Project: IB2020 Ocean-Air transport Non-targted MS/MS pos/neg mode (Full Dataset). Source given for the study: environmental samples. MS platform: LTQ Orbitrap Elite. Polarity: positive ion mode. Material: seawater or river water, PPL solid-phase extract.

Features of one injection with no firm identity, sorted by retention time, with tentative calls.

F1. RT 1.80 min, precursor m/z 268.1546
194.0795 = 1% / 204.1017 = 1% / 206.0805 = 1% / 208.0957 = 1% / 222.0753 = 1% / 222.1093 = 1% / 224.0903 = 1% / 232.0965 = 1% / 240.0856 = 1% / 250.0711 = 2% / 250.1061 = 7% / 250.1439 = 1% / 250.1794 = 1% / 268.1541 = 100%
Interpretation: The ion is C14H22NO4+. This ion alone may not settle the call.

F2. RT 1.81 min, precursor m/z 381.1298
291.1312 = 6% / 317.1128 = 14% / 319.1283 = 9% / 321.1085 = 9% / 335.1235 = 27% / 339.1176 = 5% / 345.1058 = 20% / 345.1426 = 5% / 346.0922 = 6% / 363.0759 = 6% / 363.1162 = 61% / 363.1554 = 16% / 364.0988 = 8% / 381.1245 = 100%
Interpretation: Reads as metal adduct ion. Confidence 0.64.

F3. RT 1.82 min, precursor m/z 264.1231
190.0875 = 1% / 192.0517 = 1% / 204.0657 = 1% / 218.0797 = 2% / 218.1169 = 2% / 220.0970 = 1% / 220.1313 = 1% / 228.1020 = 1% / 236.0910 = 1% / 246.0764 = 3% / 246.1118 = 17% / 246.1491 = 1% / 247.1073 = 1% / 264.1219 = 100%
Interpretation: Assigned ions: 246.1118 C14H16NO3+, 236.0910 C12H14NO4+, 218.1169 C13H16NO2+, 218.0797 C12H12NO3+. Likely formula C14H17NO4 ([M+H]+, ion C14H18NO4+). Confidence 0.71.

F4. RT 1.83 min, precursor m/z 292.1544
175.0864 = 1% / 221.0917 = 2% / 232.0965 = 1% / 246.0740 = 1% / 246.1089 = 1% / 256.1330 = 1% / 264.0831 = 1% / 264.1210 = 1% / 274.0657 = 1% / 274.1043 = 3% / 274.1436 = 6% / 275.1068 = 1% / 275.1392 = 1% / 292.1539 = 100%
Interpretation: Main product ions: 274.1436 C16H20NO3+, 232.0965 C13H14NO3+. Ion formula probably C16H22NO4+.

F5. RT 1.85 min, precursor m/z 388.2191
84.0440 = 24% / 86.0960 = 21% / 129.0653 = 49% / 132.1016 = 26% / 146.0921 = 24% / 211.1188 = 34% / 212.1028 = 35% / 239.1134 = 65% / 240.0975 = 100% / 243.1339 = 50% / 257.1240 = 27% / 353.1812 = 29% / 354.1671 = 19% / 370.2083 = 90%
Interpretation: Fragments: 370.2083 C16H28N5O5+, 243.1339 C11H19N2O4+, 240.0975 C10H14N3O4+, 239.1134 C10H15N4O3+, 212.1028 C9H14N3O3+, 129.0653 C5H9N2O2+. [M+H]+ of C16H29N5O6; a weak lead is Gln-Gln-Ile, CCC(C)C(NC(=O)C(CCC(N)=O)NC(=O)C(N)CCC(N)=O)C(=O)O or something close to it. Confidence 0.50.
Ranked candidates for C16H29N5O6 [M+H]+: Gln-Gln-Leu, CC(C)CC(NC(=O)C(CCC(N)=O)NC(=O)C(N)CCC(N)=O)C(=O)O, p=0.28; Gln-Gln-Ile, CCC(C)C(NC(=O)C(CCC(N)=O)NC(=O)C(N)CCC(N)=O)C(=O)O, p=0.15; none of these, p=0.57

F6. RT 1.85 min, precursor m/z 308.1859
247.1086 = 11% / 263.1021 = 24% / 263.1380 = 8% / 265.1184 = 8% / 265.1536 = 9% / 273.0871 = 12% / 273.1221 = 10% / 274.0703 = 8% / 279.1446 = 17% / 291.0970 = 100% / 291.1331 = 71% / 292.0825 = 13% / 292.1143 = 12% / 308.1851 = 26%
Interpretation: Reads as metal adduct ion. Confidence 0.80.

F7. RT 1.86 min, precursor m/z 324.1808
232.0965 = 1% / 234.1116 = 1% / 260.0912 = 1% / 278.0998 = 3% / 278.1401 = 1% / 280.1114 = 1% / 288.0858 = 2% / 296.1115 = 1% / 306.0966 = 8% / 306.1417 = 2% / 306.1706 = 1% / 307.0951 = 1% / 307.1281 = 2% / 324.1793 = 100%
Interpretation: Ion formula probably C17H26NO5+. This ion alone may not settle the call.

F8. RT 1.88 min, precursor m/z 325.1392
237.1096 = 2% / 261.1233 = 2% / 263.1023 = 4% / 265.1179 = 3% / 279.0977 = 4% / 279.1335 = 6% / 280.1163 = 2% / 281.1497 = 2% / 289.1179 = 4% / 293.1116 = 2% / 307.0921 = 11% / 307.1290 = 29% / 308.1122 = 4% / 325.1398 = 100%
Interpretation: Fragment formulas: 308.1122 C15H18NO6+, 279.1335 C14H19N2O4+. Likely formula C15H20N2O6 ([M+H]+, ion C15H21N2O6+).

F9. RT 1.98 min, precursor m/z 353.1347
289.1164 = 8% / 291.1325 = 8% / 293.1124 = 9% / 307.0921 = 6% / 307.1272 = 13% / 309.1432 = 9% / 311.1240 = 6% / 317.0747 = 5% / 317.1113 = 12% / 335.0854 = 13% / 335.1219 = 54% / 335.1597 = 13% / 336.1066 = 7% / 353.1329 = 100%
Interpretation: Ion formula probably C16H21N2O7+. This spectrum alone may not be enough to confirm it. Confidence 0.65.

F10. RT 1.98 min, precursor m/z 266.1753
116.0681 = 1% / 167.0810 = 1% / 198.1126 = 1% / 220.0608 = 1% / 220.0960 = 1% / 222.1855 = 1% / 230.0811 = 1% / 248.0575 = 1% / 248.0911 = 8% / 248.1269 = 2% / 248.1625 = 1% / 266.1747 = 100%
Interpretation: Ion formula probably C15H24NO3+. A better scan would help confirm this.

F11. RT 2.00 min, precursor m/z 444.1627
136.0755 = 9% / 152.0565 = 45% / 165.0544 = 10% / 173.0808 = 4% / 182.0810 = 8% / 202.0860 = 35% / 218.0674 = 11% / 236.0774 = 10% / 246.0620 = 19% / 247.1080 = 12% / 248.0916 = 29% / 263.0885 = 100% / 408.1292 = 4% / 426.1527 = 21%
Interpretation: Peaks explained: 263.0885 C10H11N6O3+, 246.0620 C10H8N5O3+, 202.0860 C12H12NO2+, 152.0565 C5H6N5O+. Likely formula C19H21N7O6 ([M+H]+, ion C19H22N7O6+). Confidence 0.82.

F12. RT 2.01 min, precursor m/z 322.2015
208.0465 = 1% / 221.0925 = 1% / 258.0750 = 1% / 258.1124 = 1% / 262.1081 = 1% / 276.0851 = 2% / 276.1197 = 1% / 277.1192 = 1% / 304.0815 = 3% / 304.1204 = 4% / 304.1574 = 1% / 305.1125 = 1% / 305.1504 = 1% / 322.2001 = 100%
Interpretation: Ion formula probably C18H28NO4+. A better scan would help confirm this.

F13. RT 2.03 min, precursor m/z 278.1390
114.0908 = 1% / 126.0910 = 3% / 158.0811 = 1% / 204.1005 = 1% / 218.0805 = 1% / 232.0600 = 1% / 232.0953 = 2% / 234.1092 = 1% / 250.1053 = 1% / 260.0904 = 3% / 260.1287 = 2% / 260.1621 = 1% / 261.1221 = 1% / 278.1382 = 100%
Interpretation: Fragment formulas: 232.0953 C13H14NO3+, 218.0805 C12H12NO3+, 204.1005 C12H14NO2+, 158.0811 C7H12NO3+, 126.0910 C7H12NO+, 114.0908 C6H12NO+. Ion formula probably C15H20NO4+.

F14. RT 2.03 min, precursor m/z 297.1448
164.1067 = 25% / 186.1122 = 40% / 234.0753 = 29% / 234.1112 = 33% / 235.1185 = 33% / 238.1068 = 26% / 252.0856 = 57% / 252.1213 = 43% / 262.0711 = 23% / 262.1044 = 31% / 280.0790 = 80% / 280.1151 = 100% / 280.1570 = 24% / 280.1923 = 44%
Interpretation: The ion is C14H21N2O5+. A better scan would help confirm this.

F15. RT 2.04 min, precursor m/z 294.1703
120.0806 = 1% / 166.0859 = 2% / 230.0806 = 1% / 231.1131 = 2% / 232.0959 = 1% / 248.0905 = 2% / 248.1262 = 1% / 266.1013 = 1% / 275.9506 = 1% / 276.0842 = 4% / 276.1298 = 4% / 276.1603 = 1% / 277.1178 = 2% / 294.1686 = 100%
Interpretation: Ion formula probably C16H24NO4+. A better scan would help confirm this.

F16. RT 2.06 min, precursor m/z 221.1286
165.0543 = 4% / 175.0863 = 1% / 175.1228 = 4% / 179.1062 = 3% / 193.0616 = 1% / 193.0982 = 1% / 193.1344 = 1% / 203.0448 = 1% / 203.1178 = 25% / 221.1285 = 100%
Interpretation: Assigned ions: 203.1178 C12H15N2O+, 179.1062 C11H15O2+, 175.1228 C11H15N2+, 175.0863 C10H11N2O+. Likely formula C12H16N2O2 ([M+H]+, ion C12H17N2O2+). Confidence 0.78.
Ranked candidates for C12H16N2O2 [M+H]+: 4-(5,6,7,8-tetrahydro-1,8-naphthyridin-2-yl)butanoic acid, O=C(O)CCCc1ccc2c(n1)NCCC2, p=0.16; none of these, p=0.84

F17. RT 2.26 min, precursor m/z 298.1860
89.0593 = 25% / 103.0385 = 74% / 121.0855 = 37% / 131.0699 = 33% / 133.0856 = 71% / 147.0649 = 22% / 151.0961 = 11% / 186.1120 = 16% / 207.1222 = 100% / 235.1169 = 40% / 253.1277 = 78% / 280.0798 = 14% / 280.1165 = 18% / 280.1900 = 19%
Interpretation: Main product ions: 253.1277 C10H21O7+, 207.1222 C9H19O5+, 133.0856 C6H13O3+, 103.0385 C4H7O3+. Likely formula C12H24O7 ([M+NH4]+, ion C12H28NO7+). Confidence 0.80.
Ranked candidates for C12H24O7 [M+NH4]+: CCOC(=O)COCCOCCOCCOCCO, p=0.26; none of these, p=0.74

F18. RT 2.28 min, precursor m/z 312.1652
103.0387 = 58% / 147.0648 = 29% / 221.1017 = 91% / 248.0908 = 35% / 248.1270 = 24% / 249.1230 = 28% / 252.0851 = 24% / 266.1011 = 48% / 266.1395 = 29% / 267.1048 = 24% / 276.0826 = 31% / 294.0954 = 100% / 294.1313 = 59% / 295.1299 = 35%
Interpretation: Ion formula probably C12H26NO8+. A better scan would help confirm this.

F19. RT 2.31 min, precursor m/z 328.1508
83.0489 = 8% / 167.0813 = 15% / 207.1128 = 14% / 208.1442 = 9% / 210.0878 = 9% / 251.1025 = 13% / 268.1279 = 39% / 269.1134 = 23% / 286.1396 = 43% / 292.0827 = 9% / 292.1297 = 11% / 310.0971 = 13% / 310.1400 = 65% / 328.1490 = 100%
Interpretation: Ion formula probably C14H22N3O6+. Confidence 0.63.

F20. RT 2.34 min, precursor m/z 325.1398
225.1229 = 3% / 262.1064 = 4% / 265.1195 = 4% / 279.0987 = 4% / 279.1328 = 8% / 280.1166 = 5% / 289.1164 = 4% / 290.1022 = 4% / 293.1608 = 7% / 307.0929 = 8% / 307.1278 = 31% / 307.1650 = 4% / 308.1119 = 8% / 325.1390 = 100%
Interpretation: Peaks explained: 308.1119 C15H18NO6+, 307.1278 C15H19N2O5+, 290.1022 C15H16NO5+, 280.1166 C14H18NO5+, 279.1328 C14H19N2O4+, 262.1064 C14H16NO4+. Likely formula C15H20N2O6 ([M+H]+, ion C15H21N2O6+). Confidence 0.79.

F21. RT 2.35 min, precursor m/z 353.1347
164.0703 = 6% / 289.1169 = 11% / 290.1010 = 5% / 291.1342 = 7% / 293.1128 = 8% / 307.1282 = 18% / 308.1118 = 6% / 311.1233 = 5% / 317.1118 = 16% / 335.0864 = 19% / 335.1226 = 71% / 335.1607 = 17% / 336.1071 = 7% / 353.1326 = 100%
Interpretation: The ion is C16H21N2O7+. A better scan would help confirm this. Confidence 0.91.

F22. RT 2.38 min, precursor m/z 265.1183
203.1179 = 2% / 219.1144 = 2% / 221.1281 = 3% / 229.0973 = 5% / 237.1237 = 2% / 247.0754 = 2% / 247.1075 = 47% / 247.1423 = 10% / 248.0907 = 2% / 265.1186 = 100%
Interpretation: Assigned ions: 248.0907 C13H14NO4+, 247.1075 C13H15N2O3+, 229.0973 C13H13N2O2+, 221.1281 C12H17N2O2+. Likely formula C13H16N2O4 ([M+H]+, ion C13H17N2O4+). Confidence 0.73.

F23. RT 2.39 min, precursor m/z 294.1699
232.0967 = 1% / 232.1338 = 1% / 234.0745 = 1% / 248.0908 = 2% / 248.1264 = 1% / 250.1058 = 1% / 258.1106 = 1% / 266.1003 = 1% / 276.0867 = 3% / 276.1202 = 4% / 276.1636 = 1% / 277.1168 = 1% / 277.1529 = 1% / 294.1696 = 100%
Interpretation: Reads as metal adduct ion. A better scan would help confirm this. Confidence 0.70.

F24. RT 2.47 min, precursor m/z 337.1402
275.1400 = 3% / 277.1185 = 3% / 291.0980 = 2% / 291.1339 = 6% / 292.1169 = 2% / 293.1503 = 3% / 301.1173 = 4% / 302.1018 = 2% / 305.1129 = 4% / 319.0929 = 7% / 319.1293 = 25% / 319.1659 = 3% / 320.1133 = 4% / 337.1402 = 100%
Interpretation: Main product ions: 305.1129 C15H17N2O5+, 301.1173 C16H17N2O4+, 291.1339 C15H19N2O4+. Ion formula probably C16H21N2O6+.

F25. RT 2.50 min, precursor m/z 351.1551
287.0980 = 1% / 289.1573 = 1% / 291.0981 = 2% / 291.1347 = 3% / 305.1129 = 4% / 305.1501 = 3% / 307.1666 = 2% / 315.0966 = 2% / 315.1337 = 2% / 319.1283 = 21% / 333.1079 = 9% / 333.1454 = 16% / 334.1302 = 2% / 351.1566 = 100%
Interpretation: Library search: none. Formula: undetermined. Mass differences fit CH4O to 319.1283, 2 H2O to 315.1337, C2H6O to 305.1129.

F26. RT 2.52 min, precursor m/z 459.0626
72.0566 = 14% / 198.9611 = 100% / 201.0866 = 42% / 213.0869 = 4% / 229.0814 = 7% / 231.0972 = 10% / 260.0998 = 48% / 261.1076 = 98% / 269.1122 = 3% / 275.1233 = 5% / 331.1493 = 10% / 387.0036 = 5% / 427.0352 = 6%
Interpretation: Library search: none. Ranked ion formulas (unconfirmed): C18H20ClN2O8S+ 0.28.

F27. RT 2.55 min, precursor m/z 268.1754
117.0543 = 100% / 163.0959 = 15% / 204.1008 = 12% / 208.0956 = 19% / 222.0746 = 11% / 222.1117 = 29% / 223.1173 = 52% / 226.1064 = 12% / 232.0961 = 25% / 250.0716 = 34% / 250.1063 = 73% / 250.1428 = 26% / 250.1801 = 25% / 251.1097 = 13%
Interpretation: The ion is C11H26NO6+. A better scan would help confirm this.

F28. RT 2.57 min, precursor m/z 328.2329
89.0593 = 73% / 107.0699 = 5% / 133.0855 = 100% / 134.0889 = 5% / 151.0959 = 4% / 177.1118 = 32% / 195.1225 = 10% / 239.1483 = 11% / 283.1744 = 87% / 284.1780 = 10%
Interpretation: Fragments: 283.1744 C12H27O7+, 177.1118 C8H17O4+, 133.0855 C6H13O3+, 89.0593 C4H9O2+. Tentatively CCOCCOCCOCCOCCOCCOCCO (C14H30O7, [M+NH4]+). Confidence 0.62.
Ranked candidates for C14H30O7 [M+NH4]+: CCOCCOCCOCCOCCOCCOCCO, p=0.62; none of these, p=0.38

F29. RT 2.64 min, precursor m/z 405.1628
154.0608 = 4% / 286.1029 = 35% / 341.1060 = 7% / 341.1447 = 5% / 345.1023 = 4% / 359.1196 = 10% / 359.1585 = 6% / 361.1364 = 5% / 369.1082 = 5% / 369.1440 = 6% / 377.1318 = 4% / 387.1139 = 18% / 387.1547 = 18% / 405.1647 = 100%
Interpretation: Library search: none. Formula: undetermined. Mass differences fit C2H6O to 359.1196, CH2O2 + H2O to 341.1447. Low-mass fragments fit 154.0608 C6H8N3O2+.
